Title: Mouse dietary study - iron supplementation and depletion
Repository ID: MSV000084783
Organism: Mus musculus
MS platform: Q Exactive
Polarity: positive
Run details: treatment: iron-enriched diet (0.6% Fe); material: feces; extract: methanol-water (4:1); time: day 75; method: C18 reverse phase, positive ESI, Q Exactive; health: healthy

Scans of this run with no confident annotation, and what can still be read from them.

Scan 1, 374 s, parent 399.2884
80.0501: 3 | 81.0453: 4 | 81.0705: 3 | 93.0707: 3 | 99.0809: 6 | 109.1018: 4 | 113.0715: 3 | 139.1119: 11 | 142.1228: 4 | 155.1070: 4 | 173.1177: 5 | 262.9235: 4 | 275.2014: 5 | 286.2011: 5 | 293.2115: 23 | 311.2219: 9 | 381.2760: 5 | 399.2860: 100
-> Fragments with one fitting formula: 109.1018 C8H13+, 99.0809 C6H11O+, 81.0453 C4H5N2+.

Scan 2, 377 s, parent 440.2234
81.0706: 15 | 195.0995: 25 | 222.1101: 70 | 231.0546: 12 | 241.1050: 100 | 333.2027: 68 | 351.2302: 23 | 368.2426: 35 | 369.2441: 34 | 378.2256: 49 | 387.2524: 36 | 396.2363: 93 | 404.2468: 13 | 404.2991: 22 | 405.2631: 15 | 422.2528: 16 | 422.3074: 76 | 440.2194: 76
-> Mass differences fit HCl to 404.2468, CO2 to 396.2363. Fragments with one fitting formula: 81.0706 C6H9+.

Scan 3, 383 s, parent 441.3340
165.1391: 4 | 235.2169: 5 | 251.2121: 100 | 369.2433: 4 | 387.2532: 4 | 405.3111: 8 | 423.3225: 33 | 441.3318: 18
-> Tentative formulas, best first: C24H45N2O5+ 0.84. Top candidate: [M+H]+ of C24H44N2O5.
